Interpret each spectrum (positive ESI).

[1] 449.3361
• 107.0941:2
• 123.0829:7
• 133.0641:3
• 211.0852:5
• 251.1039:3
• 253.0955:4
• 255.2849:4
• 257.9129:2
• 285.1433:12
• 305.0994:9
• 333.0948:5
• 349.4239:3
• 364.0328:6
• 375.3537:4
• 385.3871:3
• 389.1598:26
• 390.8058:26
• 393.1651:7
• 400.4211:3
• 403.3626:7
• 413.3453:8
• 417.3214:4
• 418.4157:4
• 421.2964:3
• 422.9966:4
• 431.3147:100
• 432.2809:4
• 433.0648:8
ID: Tentative composition C26H45N2O4+. A better scan would help confirm this. Much of the strong signal is not assigned to this ion. RT = 659 s

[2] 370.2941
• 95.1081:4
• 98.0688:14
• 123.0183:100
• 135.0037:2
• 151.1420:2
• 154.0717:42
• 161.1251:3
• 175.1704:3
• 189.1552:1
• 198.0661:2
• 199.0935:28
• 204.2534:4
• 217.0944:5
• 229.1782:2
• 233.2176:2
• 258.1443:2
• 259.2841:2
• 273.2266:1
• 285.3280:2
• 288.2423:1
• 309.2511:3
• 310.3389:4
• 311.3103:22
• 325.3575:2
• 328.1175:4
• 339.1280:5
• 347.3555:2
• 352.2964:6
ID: Tentative composition C21H40NO4+. A better scan would help confirm this. Much of the strong signal is not assigned to this ion. RT = 623 s

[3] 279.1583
• 95.0852:7 (C7H11+)
• 109.1004:5 (C8H13+)
• 122.9178:1
• 123.1165:3
• 137.1327:4
• 149.0232:100 (C8H5O3+)
• 176.0440:1
• 222.8790:1
• 231.7428:1
• 261.2178:2
ID: Tentatively Dibutyl phthalate, CCCCOC(=O)c1ccccc1C(=O)OCCCC or a related isomer (C16H22O4, [M+H]+). Likely class: Benzene and substituted derivatives. (p = 0.52). RT = 652 s.
Ranked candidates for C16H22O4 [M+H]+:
0.52 Dibutyl phthalate, CCCCOC(=O)c1ccccc1C(=O)OCCCC
0.07 Diisobutyl phthalate, CC(C)COC(=O)c1ccccc1C(=O)OCC(C)C
0.05 MEHP, CCCCC(CC)COC(=O)c1ccccc1C(=O)O
0.36 not listed

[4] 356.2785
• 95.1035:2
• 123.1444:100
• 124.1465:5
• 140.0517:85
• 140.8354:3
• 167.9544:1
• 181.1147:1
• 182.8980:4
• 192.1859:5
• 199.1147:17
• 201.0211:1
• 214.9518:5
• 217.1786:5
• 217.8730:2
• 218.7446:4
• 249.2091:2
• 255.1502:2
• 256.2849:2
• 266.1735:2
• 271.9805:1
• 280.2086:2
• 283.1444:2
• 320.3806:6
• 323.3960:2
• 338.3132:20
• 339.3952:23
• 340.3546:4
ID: The ion is C20H38NO4+. A better scan would help confirm this. Much of the strong signal is not assigned to this ion. RT = 639 s

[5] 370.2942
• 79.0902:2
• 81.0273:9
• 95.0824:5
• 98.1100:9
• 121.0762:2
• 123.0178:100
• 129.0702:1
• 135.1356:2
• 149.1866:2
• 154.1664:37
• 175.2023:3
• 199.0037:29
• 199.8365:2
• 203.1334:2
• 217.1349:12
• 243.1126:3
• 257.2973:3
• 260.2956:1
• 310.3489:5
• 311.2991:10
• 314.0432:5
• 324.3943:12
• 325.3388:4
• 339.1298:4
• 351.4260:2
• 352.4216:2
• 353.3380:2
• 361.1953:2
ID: Tentative composition C21H40NO4+. A better scan would help confirm this. Much of the strong signal is not assigned to this ion. RT = 652 s

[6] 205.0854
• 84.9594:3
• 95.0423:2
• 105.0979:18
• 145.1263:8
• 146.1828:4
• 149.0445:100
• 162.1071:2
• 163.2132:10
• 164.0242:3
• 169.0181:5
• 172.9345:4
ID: Tentative composition C12H13O3+. A better scan would help confirm this. Much of the strong signal is not assigned to this ion. RT = 635 s

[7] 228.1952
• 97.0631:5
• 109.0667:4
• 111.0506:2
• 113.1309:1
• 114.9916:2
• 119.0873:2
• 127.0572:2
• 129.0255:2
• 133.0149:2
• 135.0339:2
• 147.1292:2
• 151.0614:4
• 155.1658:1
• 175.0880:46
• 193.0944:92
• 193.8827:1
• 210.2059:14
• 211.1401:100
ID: Tentative composition C13H26NO2+. A better scan would help confirm this. Much of the strong signal is not assigned to this ion. RT = 608 s

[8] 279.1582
• 95.0853:7 (C7H11+)
• 109.1007:4
• 118.0643:1
• 123.1165:5 (C9H15+)
• 137.1323:3
• 149.0232:100 (C8H5O3+)
• 181.1202:1
• 224.9757:1
ID: Tentatively Dibutyl phthalate, CCCCOC(=O)c1ccccc1C(=O)OCCCC or a related isomer (C16H22O4, [M+H]+). Likely class: Benzene and substituted derivatives. (p = 0.52). RT = 642 s.
Ranked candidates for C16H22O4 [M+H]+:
0.52 Dibutyl phthalate, CCCCOC(=O)c1ccccc1C(=O)OCCCC
0.07 Diisobutyl phthalate, CC(C)COC(=O)c1ccccc1C(=O)OCC(C)C
0.05 MEHP, CCCCC(CC)COC(=O)c1ccccc1C(=O)O
0.36 not listed

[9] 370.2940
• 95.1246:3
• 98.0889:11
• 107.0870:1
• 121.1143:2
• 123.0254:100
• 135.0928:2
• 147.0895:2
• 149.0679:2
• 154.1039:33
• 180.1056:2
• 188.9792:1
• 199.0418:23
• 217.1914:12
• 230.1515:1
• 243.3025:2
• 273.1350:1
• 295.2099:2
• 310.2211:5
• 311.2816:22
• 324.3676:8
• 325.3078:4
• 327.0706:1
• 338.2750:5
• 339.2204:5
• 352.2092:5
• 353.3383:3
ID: Tentative composition C21H40NO4+. Much of the strong signal is not assigned to this ion. RT = 642 s

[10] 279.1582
• 95.0851:8 (C7H11+)
• 109.1012:7 (C8H13+)
• 123.1167:4
• 137.1325:4 (C10H17+)
• 149.0232:100 (C8H5O3+)
• 173.1333:2
• 195.8906:1
• 209.1535:3
• 223.1700:1
• 243.2096:2
• 252.0010:1
• 261.2199:3
• 265.7347:1
ID: Tentatively Dibutyl phthalate, CCCCOC(=O)c1ccccc1C(=O)OCCCC or a related isomer (C16H22O4, [M+H]+). Likely class: Benzene and substituted derivatives. (p = 0.51). RT = 633 s.
Ranked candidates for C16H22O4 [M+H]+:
0.51 Dibutyl phthalate, CCCCOC(=O)c1ccccc1C(=O)OCCCC
0.07 Diisobutyl phthalate, CC(C)COC(=O)c1ccccc1C(=O)OCC(C)C
0.05 MEHP, CCCCC(CC)COC(=O)c1ccccc1C(=O)O
0.37 not listed

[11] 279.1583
• 95.0851:10 (C7H11+)
• 96.8736:1
• 97.0812:1
• 109.1010:7 (C8H13+)
• 121.1010:2
• 123.1167:7 (C9H15+)
• 137.1326:4 (C10H17+)
• 146.0295:1
• 149.0231:100 (C8H5O3+)
• 149.1317:1
• 151.1485:2
• 153.9494:1
• 153.9926:1
• 168.1928:1
• 172.0493:1
• 173.1330:1
• 177.1271:2
• 181.1212:2
• 191.1419:1
• 195.1371:2
• 209.1523:3
• 243.2113:2
• 261.2208:3
ID: Tentatively Dibutyl phthalate, CCCCOC(=O)c1ccccc1C(=O)OCCCC or a related isomer (C16H22O4, [M+H]+). Likely class: Benzene and substituted derivatives. (p = 0.50). RT = 623 s.
Ranked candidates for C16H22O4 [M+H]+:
0.50 Dibutyl phthalate, CCCCOC(=O)c1ccccc1C(=O)OCCCC
0.07 Diisobutyl phthalate, CC(C)COC(=O)c1ccccc1C(=O)OCC(C)C
0.05 MEHP, CCCCC(CC)COC(=O)c1ccccc1C(=O)O
0.38 not listed

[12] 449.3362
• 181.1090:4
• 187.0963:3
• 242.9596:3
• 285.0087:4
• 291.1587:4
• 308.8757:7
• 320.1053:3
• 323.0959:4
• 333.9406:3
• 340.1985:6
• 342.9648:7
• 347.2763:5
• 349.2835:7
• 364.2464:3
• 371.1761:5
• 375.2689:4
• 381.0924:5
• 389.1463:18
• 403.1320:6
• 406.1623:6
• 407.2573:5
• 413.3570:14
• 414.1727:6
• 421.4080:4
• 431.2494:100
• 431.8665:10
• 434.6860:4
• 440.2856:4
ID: Tentative composition C26H45N2O4+. A better scan would help confirm this. Much of the strong signal is not assigned to this ion. RT = 651 s

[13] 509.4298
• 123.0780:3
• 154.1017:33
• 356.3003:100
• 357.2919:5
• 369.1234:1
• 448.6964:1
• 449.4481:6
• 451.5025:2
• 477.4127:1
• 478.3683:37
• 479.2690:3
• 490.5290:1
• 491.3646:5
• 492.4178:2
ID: Tentative composition C30H57N2O4+. A better scan would help confirm this. RT = 657 s

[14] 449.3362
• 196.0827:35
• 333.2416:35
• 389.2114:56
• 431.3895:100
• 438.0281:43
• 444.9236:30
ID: Tentative composition C26H45N2O4+. A better scan would help confirm this. RT = 649 s

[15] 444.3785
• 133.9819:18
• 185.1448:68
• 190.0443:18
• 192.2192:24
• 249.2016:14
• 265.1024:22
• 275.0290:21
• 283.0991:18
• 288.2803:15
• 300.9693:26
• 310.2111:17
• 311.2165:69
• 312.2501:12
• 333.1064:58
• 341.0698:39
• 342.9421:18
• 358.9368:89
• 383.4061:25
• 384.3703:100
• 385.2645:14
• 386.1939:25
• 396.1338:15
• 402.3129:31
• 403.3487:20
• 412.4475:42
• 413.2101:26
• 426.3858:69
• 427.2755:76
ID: Likely siloxane background ion. A better scan would help confirm this. (p = 0.93). RT = 614 s

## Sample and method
MS platform: LTQ Velos ETD
Study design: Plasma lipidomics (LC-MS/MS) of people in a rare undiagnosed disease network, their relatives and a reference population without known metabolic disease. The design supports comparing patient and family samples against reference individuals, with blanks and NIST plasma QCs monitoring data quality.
Method: LC-MS/MS lipidomics positive mode
Run type: pooled QC
Dataset: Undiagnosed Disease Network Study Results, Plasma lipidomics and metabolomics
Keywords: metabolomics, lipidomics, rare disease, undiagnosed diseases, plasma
